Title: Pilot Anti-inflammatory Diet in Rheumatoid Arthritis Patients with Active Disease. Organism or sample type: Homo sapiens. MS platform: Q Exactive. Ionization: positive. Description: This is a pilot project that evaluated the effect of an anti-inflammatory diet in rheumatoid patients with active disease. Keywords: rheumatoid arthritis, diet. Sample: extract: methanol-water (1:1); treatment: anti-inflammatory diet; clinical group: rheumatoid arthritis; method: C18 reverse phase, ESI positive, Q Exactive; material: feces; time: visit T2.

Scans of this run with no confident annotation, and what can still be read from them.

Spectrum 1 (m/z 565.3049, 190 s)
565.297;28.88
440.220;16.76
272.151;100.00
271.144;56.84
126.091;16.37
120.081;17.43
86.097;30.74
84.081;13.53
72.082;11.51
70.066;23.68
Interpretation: Best ion formula, uncertain: C31H41N4O6+.
Peaks:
  565.297 = precursor
  272.151 = C16H20N2O2+•
  271.144 = C16H19N2O2+
  126.091 = C7H12NO+
  120.081 = C8H10N+
  86.097 = C5H12N+
  84.081 = C5H10N+
  72.082 = C4H10N+
  70.066 = C4H8N+

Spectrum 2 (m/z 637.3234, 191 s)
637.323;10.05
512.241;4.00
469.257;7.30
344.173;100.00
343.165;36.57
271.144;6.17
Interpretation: Best ion formula, uncertain: C34H45N4O8+. Another ion of the same compound would help confirm this.
Peaks:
  637.323 = precursor
  512.241 = C27H34N3O7+ (loss of C7H11NO)
  344.173 = C19H24N2O4+•
  343.165 = C19H23N2O4+
  271.144 = C16H19N2O2+

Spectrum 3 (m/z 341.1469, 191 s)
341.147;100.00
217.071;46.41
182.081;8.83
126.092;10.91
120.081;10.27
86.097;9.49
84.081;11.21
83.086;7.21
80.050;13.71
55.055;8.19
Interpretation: C17H22N2NaO4+; most likely C17H22N2O4 as [M+Na]+. No structure assigned. Another ion of the same compound would help confirm this.
Peaks:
  341.147 = precursor
  217.071 = C10H12NNaO3+•
  182.081 = C9H12NO3+ (loss of C8H10NNaO)
  126.092 = C7H12NO+
  120.081 = C8H10N+
  86.097 = C5H12N+
  84.081 = C5H10N+
  83.086 = C6H11+
  80.050 = C5H6N+
  55.055 = C4H7+

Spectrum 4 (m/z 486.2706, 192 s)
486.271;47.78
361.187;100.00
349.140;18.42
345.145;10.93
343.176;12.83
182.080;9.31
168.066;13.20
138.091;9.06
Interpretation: Small ions: 138.091 C8H12NO+. No formula scored well. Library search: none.

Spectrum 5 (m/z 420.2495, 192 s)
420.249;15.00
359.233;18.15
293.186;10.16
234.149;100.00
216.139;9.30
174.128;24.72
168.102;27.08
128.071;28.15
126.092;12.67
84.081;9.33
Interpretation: Best ion formula, uncertain: C22H34N3O5+.
Peaks:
  420.249 = precursor
  359.233 = C21H31N2O3+ (loss of CH3NO2)
  293.186 = C16H25N2O3+ (loss of C6H9NO2)
  234.149 = C14H20NO2+ (loss of C8H14N2O3)
  216.139 = C14H18NO+
  174.128 = C12H16N+
  168.102 = C9H14NO2+
  128.071 = C6H10NO2+
  126.092 = C7H12NO+
  84.081 = C5H10N+

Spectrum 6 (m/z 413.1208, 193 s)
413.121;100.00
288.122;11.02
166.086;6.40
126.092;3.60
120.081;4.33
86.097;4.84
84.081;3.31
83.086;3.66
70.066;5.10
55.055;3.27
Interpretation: Small ions: 126.092 C7H12NO+, 120.081 C8H10N+, 86.097 C5H12N+, 84.081 C5H10N+, 83.086 C6H11+, 70.066 C4H8N+, 55.055 C4H7+. Often a marker: 120.081 (phenylalanine immonium), 86.097 (leucine or isoleucine immonium), 84.081 (lysine or pipecolate immonium); isomers are possible. No formula scored well. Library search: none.

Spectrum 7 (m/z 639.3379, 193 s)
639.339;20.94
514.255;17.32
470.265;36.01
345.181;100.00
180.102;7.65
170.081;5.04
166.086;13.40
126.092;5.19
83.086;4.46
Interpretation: C34H47N4O8+; most likely C34H46N4O8 as [M+H]+. No structure assigned. Class: Tetrapyrroles and derivatives.
Peaks:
  639.339 = precursor
  514.255 = C27H36N3O7+ (loss of C7H11NO)
  470.265 = C26H36N3O5+ (loss of C8H11NO3)
  345.181 = C19H25N2O4+
  180.102 = C10H14NO2+
  170.081 = C8H12NO3+
  166.086 = C9H12NO2+
  126.092 = C7H12NO+
  83.086 = C6H11+

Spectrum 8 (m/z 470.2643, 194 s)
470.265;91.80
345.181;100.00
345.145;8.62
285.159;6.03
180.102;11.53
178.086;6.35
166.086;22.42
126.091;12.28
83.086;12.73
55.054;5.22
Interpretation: Best ion formula, uncertain: C26H36N3O5+. May be an in-source fragment.
Peaks:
  470.265 = precursor
  345.181 = C19H25N2O4+ (loss of C7H11NO)
  345.145 = C18H21N2O5+ (loss of C8H15N)
  285.159 = C17H21N2O2+ (loss of C9H15NO3)
  180.102 = C10H14NO2+
  178.086 = C10H12NO2+
  166.086 = C9H12NO2+
  126.091 = C7H12NO+
  83.086 = C6H11+
  55.054 = C4H7+

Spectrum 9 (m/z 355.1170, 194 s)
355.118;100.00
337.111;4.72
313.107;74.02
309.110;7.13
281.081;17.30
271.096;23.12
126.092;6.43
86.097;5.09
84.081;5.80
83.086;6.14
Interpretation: Best ion formula, uncertain: C20H19O6+.
Peaks:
  355.118 = precursor
  313.107 = C18H17O5+ (loss of C2H2O)
  281.081 = C17H13O4+ (loss of C3H6O2)
  271.096 = C16H15O4+ (loss of C4H4O2)
  83.086 = C6H11+

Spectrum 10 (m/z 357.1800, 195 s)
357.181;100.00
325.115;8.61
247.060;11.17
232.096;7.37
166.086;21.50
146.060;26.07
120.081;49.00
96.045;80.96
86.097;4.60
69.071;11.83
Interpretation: C20H25N2O4+; most likely C20H24N2O4 as [M+H]+. No structure assigned. Class: Carboxylic acids and derivatives.
Peaks:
  357.181 = precursor
  166.086 = C9H12NO2+ (loss of C11H13NO2)
  146.060 = C9H8NO+
  120.081 = C8H10N+
  96.045 = C5H6NO+
  86.097 = C5H12N+
  69.071 = C5H9+

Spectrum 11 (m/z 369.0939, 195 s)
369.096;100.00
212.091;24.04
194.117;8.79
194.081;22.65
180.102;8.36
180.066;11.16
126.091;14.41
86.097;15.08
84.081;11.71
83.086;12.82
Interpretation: Small ions: 126.091 C7H12NO+, 86.097 C5H12N+, 84.081 C5H10N+, 83.086 C6H11+. Often a marker: 86.097 (leucine or isoleucine immonium), 84.081 (lysine or pipecolate immonium); isomers are possible. Formula candidates: C15H17N2O9+, score 0.09. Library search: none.

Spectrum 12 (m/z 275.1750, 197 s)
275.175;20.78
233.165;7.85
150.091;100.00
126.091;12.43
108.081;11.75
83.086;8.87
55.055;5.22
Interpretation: C16H23N2O2+; most likely C16H22N2O2 as [M+H]+. No structure assigned.
Peaks:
  275.175 = precursor
  233.165 = C14H21N2O+ (loss of C2H2O)
  150.091 = C9H12NO+ (loss of C7H11NO)
  126.091 = C7H12NO+ (loss of C9H11NO)
  108.081 = C7H10N+ (loss of C9H13NO2)
  83.086 = C6H11+ (loss of C10H12N2O2)
  55.055 = C4H7+

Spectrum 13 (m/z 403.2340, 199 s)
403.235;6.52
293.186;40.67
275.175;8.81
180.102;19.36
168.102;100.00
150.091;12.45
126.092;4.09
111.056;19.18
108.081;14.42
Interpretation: Best ion formula, uncertain: C21H31N4O4+.
Peaks:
  403.235 = precursor
  293.186 = C16H25N2O3+ (loss of C5H6N2O)
  275.175 = C16H23N2O2+ (loss of C5H8N2O2)
  180.102 = C10H14NO2+
  168.102 = C9H14NO2+
  150.091 = C9H12NO+
  126.092 = C7H12NO+
  111.056 = C5H7N2O+
  108.081 = C7H10N+

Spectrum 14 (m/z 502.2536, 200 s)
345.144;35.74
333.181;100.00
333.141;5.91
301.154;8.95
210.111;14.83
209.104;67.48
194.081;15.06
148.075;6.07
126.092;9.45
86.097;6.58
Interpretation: Small ions: 126.092 C7H12NO+, 86.097 C5H12N+. Formula candidates: C26H36N3O7+, score 0.20. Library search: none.

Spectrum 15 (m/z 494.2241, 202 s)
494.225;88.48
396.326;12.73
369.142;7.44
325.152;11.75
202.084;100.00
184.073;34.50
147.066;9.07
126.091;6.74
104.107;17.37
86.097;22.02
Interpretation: Small ions: 104.107 C5H14NO+, 86.097 C5H12N+. Often a marker: 104.107 (choline); isomers are possible. No formula scored well. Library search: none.

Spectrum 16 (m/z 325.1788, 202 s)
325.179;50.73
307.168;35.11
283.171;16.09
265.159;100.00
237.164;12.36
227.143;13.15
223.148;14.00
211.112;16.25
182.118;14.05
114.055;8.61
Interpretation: Best ion formula, uncertain: C21H25O3+.
Peaks:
  325.179 = precursor
  265.159 = C19H21O+ (loss of C2H4O2)
  237.164 = C18H21+ (loss of C3H4O3)
  227.143 = C16H19O+ (loss of C5H6O2)
  223.148 = C17H19+ (loss of C4H6O3)
  211.112 = C15H15O+ (loss of C6H10O2)

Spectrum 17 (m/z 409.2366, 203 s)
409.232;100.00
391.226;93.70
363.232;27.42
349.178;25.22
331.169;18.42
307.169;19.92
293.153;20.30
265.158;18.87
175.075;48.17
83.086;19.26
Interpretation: Losses from the precursor: H2O to 391.226, CH2O2 to 363.232. Small ions: 83.086 C6H11+. Formula candidates: C18H37N2O6S+, score 0.11. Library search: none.

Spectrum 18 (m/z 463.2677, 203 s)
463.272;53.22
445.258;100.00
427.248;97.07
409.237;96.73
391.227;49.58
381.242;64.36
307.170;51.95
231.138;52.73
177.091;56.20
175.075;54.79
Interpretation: Best ion formula, uncertain: C26H39O7+.
Peaks:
  463.272 = precursor
  445.258 = C26H37O6+ (loss of H2O)
  427.248 = C26H35O5+ (loss of 2 H2O)
  409.237 = C26H33O4+ (loss of 3 H2O)
  391.227 = C26H31O3+ (loss of H8O4)
  381.242 = C25H33O3+ (loss of CH6O4)
  231.138 = C15H19O2+
  177.091 = C11H13O2+
  175.075 = C11H11O2+

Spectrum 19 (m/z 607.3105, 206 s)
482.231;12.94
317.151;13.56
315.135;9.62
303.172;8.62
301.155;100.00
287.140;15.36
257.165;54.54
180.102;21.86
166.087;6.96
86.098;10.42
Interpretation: C33H43N4O7+; most likely C33H42N4O7 as [M+H]+. No structure assigned. Class: Tetrapyrroles and derivatives.
Peaks:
  317.151 = C17H21N2O4+
  315.135 = C17H19N2O4+
  303.172 = C17H23N2O3+
  301.155 = C17H21N2O3+
  287.140 = C16H19N2O3+
  257.165 = C16H21N2O+
  180.102 = C10H14NO2+
  166.087 = C9H12NO2+

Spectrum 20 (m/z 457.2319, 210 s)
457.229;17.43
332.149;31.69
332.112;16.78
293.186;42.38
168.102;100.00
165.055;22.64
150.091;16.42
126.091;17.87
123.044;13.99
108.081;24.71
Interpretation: Small ions: 150.091 C9H12NO+, 123.044 C7H7O2+, 108.081 C7H10N+. Formula candidates: C25H33N2O6+, score 0.11. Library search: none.

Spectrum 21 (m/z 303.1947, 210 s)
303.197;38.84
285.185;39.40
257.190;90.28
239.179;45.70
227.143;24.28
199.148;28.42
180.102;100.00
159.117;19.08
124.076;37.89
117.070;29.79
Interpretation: The ion is C19H27O3+.
Peaks:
  303.197 = precursor
  285.185 = C19H25O2+ (loss of H2O)
  257.190 = C18H25O+ (loss of CH2O2)
  239.179 = C18H23+ (loss of CH2O2 + H2O)
  227.143 = C16H19O+ (loss of C3H8O2)
  199.148 = C15H19+ (loss of C4H8O3)
  159.117 = C12H15+ (loss of C7H12O3)
  117.070 = C9H9+ (loss of C10H18O3)

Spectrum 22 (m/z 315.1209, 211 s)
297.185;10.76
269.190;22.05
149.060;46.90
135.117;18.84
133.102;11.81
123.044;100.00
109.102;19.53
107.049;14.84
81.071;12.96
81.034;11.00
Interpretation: Small ions: 135.117 C10H15+, 133.102 C10H13+, 123.044 C7H7O2+, 109.102 C8H13+, 107.049 C7H7O+, 81.071 C6H9+, 81.034 C5H5O+. No formula scored well. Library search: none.

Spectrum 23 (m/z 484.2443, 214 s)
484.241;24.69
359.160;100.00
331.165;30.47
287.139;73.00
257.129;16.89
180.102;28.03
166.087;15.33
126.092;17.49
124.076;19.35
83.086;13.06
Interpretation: Best ion formula, uncertain: C26H34N3O6+.
Peaks:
  484.241 = precursor
  359.160 = C19H23N2O5+ (loss of C7H11NO)
  331.165 = C18H23N2O4+ (loss of C8H11NO2)
  287.139 = C16H19N2O3+ (loss of C10H15NO3)
  257.129 = C15H17N2O2+
  180.102 = C10H14NO2+
  166.087 = C9H12NO2+
  126.092 = C7H12NO+
  124.076 = C7H10NO+
  83.086 = C6H11+

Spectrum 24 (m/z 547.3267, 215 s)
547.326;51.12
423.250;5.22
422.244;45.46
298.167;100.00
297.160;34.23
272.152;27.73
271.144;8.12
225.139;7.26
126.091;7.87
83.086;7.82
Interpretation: Small ions: 126.091 C7H12NO+, 83.086 C6H11+. No formula scored well. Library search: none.

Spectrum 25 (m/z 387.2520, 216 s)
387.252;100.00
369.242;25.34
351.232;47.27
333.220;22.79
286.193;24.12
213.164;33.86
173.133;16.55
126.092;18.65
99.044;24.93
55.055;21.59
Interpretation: Losses from the precursor: H2O to 369.242, 2 H2O to 351.232, 3 H2O to 333.220. Small ions: 173.133 C13H17+, 126.092 C7H12NO+, 99.044 C5H7O2+, 55.055 C4H7+. No formula scored well. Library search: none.

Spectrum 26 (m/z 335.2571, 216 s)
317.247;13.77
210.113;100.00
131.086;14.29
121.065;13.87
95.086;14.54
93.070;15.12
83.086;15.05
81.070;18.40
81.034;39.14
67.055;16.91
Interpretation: The ion is C21H35O3+.
Peaks:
  317.247 = C21H33O2+ (loss of H2O)
  131.086 = C10H11+
  121.065 = C8H9O+
  95.086 = C7H11+
  93.070 = C7H9+
  83.086 = C6H11+
  81.070 = C6H9+
  81.034 = C5H5O+
  67.055 = C5H7+

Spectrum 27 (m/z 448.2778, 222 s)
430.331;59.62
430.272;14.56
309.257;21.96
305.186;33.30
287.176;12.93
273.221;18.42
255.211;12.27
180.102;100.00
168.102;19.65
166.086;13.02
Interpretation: Best ion formula, uncertain: C24H38N3O5+.
Peaks:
  430.272 = C24H36N3O4+ (loss of H2O)
  309.257 = C23H33+ (loss of CH5N3O5)
  305.186 = C17H25N2O3+ (loss of C7H13NO2)
  287.176 = C17H23N2O2+ (loss of C7H15NO3)
  273.221 = C19H29O+ (loss of C5H9N3O4)
  255.211 = C19H27+ (loss of C5H11N3O5)
  180.102 = C10H14NO2+
  168.102 = C9H14NO2+
  166.086 = C9H12NO2+

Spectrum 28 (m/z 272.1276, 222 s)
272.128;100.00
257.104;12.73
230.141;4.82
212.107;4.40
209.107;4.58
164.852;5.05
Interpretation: C16H18NO3+; most likely C16H17NO3 as [M+H]+. No structure assigned.

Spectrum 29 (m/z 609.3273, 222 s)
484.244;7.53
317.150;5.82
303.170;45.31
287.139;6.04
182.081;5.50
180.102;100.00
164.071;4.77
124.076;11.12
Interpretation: C33H45N4O7+; most likely C33H44N4O7 as [M+H]+. No structure assigned. Class: Tetrapyrroles and derivatives.
Chance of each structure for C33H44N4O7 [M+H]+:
  CCC1=C(C)C(Cc2[nH]c(Cc3[nH]c(CC4NC(=O)C(C)=C4CCO)c(C)c3CCC(=O)O)c(CCC(=O)O)c2C)NC1=O 0.30
  CC=C1C(=O)NC(Cc2[nH]c(Cc3[nH]c(=CC4NC(=O)C(C)C4CC)c(=CO)c3CCC(=O)O)c(CCC(=O)O)c2C)C1C 0.04
  CCC1C(=O)NC(Cc2[nH]c(Cc3[nH]c(C=C4NC(=O)C(C)C4CC)c(C)c3CCC(=O)O)c(CCC(=O)O)c2C)C1=CO 0.04
  something else 0.62
Peaks:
  484.244 = C26H34N3O6+ (loss of C7H11NO)
  317.150 = C17H21N2O4+
  303.170 = C17H23N2O3+
  287.139 = C16H19N2O3+
  182.081 = C9H12NO3+
  180.102 = C10H14NO2+
  164.071 = C9H10NO2+
  124.076 = C7H10NO+

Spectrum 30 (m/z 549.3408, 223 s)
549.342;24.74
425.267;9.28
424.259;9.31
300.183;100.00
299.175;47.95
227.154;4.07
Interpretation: Best ion formula, uncertain: C32H45N4O4+. A better scan would help confirm this.
Peaks:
  549.342 = precursor
  424.259 = C25H34N3O3+ (loss of C7H11NO)
  300.183 = C18H24N2O2+•
  299.175 = C18H23N2O2+
  227.154 = C15H19N2+
